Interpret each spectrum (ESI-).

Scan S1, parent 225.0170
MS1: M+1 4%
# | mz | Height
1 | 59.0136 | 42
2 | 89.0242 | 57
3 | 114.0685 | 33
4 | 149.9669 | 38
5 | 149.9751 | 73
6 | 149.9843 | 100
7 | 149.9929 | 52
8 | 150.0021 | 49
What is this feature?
Tentative composition C7H10ClO6-. Another ion of the same compound would help confirm this. Much of the strong signal is not assigned to this ion. Retention time: 144 s. Energy setting: 35.

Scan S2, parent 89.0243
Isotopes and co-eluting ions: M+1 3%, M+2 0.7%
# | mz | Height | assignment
1 | 60.9929 | 2 | CHO3- (loss of C2H4)
2 | 71.0135 | 4 | C3H3O2- (loss of H2O)
3 | 87.0085 | 2 | 
4 | 89.0241 | 100 | C3H5O3- precursor
What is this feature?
Likely Lactic acid, CC(O)C(=O)O (C3H6O3, [M-H]-). Retention time: 145 s. Energy setting: 35.
Possible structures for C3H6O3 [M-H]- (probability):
- 87% Lactic acid, CC(O)C(=O)O
- 6% Dihydroxyacetone, O=C(CO)CO
- 7% something else

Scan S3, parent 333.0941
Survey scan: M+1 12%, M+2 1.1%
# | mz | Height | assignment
1 | 60.9929 | 1 | 
2 | 61.9881 | 2 | 
3 | 88.9878 | 11 | C2HO4-
4 | 89.0241 | 100 | C3H5O3-
5 | 110.0246 | 4 | C5H4NO2-
6 | 111.0196 | 1 | 
7 | 200.0562 | 2 | 
8 | 243.0399 | 1 | 
9 | 243.0624 | 6 | C9H11N2O6- (loss of C3H6O3)
10 | 326.8164 | 1 | 
Identity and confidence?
Ion C12H17N2O9-, likely [M-H]- of C12H18N2O9; structure open. Retention time: 144 s. Energy setting: 35.

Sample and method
Source: Homo sapiens
MS platform: Thermo Fusion Tribrid Orbitrap
Treatment: none (non-IBD control)
Clinical group: non-IBD control
Material: colon biopsy
This injection: chromatography: Reversed phase; ACQUITY UPLC CSH C18 (100 x 1 mm, 1.7 um); sample source: Biopsy; factor: Control
Project: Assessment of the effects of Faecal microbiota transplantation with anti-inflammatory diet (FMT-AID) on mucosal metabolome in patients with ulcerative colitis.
